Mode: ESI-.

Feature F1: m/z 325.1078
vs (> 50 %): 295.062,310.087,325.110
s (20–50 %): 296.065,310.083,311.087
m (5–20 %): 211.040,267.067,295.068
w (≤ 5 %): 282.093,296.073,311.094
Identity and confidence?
C19H17O5-; most likely C19H18O5 as [M-H]-. No structure assigned. Energy setting: 50.

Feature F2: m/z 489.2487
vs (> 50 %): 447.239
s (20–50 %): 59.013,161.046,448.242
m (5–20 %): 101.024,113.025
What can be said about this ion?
Best ion formula, uncertain: C27H37O8-. Confidence 0.79. Energy setting: 50.
Annotated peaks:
59.013: C2H3O2-
101.024: C4H5O3-
113.025: C5H5O3-
161.046: C6H9O5-
447.239: C25H35O7- (loss of C2H2O)

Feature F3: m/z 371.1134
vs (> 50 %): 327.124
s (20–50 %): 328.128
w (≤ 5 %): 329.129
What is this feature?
C20H19O7-; most likely C20H20O7 as [M-H]-. No structure assigned. Confidence 0.89.
Annotated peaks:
327.124: C19H19O5- (loss of CO2)

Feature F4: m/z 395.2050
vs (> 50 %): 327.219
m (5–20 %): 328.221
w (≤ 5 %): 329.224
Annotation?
The ion is C19H32NaO7-. This ion alone may not settle the call.

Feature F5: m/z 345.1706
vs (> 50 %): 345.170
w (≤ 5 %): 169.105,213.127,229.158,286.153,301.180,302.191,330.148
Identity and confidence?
C20H25O5-; most likely C20H26O5 as [M-H]-. No structure assigned. Energy setting: 50.

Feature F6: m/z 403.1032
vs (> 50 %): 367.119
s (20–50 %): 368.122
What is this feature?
The ion is C20H19O9-. This scan alone may not settle the call. Much of the strong signal is not assigned to this ion.

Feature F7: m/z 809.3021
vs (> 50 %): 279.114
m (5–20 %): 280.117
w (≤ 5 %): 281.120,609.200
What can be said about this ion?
The ion is C42H49O16-. This scan alone may not settle the call. Much of the strong signal is not assigned to this ion.

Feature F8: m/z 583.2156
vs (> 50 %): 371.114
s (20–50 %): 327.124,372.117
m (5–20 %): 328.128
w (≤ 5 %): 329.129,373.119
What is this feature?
Not annotated.

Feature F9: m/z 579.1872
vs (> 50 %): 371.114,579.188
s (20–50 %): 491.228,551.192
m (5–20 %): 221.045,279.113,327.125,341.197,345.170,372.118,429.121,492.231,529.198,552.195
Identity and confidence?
The ion is C31H31O11-. This ion alone may not settle the call.

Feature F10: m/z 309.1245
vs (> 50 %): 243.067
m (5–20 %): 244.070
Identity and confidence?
The ion is C18H17N2O3-. This scan alone may not settle the call.

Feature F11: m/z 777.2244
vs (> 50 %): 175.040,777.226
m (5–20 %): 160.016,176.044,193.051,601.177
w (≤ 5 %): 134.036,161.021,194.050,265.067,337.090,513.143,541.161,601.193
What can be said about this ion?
Tentatively Smilaside a, COc1cc(C=CC(=O)OCC2OC(CO)(OC3OC(COC(C)=O)C(OC(C)=O)C(O)C3O)C(OC(=O)C=Cc3ccc(O)c(OC)c3)C2O)ccc1O or a related isomer (C36H42O19, [M-H]-). Likely class: Carboxylic acids and derivatives. Confidence 0.52. Energy setting: 50.
Annotated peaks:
175.040: C10H7O3-
193.051: C10H9O4-
601.177: C26H33O16-
777.226: C36H41O19- precursor
Possible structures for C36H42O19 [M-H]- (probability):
0.07 COc1cc(C=CC(=O)OCC2OC(CO)(OC3OC(COC(C)=O)C(O)C(O)C3OC(C)=O)C(OC(=O)C=Cc3ccc(O)c(OC)c3)C2O)ccc1O
0.06 Smilaside a, COc1cc(C=CC(=O)OCC2OC(CO)(OC3OC(COC(C)=O)C(OC(C)=O)C(O)C3O)C(OC(=O)C=Cc3ccc(O)c(OC)c3)C2O)ccc1O
0.87 none of these

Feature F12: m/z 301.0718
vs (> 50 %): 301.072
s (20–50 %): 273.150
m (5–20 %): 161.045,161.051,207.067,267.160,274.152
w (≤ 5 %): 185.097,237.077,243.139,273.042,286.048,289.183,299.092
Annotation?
C16H13O6-; most likely C16H14O6 as [M-H]-. No structure assigned.

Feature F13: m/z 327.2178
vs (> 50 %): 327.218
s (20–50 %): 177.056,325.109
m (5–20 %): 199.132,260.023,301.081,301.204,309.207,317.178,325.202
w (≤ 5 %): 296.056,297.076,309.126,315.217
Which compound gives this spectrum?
C18H31O5-; most likely C18H32O5 as [M-H]-. No structure assigned.

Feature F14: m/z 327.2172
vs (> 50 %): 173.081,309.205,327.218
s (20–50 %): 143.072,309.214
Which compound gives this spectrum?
Best ion formula, uncertain: C18H31O5-. This scan alone may not settle the call. Energy setting: 50.

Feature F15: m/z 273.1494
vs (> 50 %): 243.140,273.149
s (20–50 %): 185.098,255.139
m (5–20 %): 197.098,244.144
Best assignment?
C17H21O3-; most likely C17H22O3 as [M-H]-. No structure assigned. Confidence 0.90. Energy setting: 50.
Annotated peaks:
185.098: C13H13O- (loss of C4H8O2)
197.098: C14H13O- (loss of C3H8O2)
243.140: C16H19O2- (loss of CH2O)
255.139: C17H19O2- (loss of H2O)
273.149: C17H21O3- precursor

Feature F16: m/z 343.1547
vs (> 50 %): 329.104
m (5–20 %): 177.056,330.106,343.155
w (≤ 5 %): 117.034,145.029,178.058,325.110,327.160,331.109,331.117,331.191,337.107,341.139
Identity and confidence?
The ion is C20H23O5-. This scan alone may not settle the call. Much of the strong signal is not assigned to this ion.

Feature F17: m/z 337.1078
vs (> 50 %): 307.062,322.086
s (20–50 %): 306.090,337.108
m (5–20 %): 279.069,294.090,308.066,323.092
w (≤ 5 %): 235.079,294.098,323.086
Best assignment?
C20H17O5-; most likely C20H18O5 as [M-H]-. No structure assigned. Energy setting: 50.

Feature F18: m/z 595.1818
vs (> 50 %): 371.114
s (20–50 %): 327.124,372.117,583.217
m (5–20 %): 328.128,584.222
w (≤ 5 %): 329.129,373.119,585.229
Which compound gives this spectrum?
Best ion formula, uncertain: C31H31O12-. Confidence 0.70.
Annotated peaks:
327.124: C19H19O5-
371.114: C20H19O7-

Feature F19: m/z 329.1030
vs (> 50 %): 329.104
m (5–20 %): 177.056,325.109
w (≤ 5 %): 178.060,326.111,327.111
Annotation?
C18H17O6-; most likely C18H18O6 as [M-H]-. No structure assigned. Confidence 0.87.
Annotated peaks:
177.056: C10H9O3-
329.104: C18H17O6- precursor

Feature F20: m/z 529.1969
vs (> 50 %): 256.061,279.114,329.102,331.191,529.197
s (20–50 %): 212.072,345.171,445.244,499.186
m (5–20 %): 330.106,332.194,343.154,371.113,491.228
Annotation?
Formula candidates: C22H33N4O9S- (score 0.34, explains 91%). Mass differences fit CH2O to 499.186.

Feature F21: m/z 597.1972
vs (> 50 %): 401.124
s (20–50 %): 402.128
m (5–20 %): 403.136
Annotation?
Best ion formula, uncertain: C31H33O12-. Confidence 0.62.
Annotated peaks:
401.124: C21H21O8-

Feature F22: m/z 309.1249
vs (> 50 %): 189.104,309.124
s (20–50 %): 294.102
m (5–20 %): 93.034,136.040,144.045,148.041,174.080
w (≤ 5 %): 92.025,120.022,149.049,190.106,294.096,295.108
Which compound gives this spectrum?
Fragments with one fitting formula: 136.040 C7H6NO2-, 93.034 C6H5O-. Energy setting: 50.

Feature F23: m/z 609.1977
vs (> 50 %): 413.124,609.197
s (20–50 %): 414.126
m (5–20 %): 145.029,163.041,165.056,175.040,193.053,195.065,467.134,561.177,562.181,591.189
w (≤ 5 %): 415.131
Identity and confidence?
Unassigned. Energy setting: 50.

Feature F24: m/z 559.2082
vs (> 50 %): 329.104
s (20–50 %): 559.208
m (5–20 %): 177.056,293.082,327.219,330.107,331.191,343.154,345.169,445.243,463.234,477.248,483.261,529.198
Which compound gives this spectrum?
Formula candidates: C23H35N4O10S- (score 0.09, explains 86%).

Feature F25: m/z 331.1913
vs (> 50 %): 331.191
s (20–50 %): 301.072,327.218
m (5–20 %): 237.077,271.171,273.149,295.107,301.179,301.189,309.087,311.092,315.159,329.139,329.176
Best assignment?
The ion is C20H27O4-.

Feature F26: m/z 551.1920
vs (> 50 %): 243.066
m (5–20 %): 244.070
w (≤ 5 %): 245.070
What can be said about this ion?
Best ion formula, uncertain: C30H31O10-. Confidence 0.89.
Annotated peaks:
243.066: C14H11O4-

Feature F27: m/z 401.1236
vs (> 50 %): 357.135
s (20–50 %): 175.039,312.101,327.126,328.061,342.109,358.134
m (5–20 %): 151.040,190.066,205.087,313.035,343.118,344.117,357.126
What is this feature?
Best ion formula, uncertain: C21H21O8-. Possibly formed in the source. Energy setting: 50.

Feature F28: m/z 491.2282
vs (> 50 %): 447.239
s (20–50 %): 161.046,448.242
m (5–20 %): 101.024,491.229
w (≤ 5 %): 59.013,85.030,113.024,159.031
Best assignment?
C26H35O9-; most likely C26H36O9 as [M-H]-. No structure assigned. Confidence 0.71. Energy setting: 50.
Annotated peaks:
59.013: C2H3O2-
101.024: C4H5O3-
161.046: C6H9O5-
447.239: C25H35O7- (loss of CO2)
491.229: C26H35O9- precursor

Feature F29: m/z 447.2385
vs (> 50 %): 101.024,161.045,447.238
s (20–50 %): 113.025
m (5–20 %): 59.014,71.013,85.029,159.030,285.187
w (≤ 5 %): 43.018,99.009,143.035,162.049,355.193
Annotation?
Best ion formula, uncertain: C25H35O7-. Confidence 0.78. Energy setting: 50.
Annotated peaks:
59.014: C2H3O2-
71.013: C3H3O2-
85.029: C4H5O2-
99.009: C4H3O3-
101.024: C4H5O3-
113.025: C5H5O3-
143.035: C6H7O4-
159.030: C6H7O5-
161.045: C6H9O5-
285.187: C19H25O2-
447.238: C25H35O7- precursor
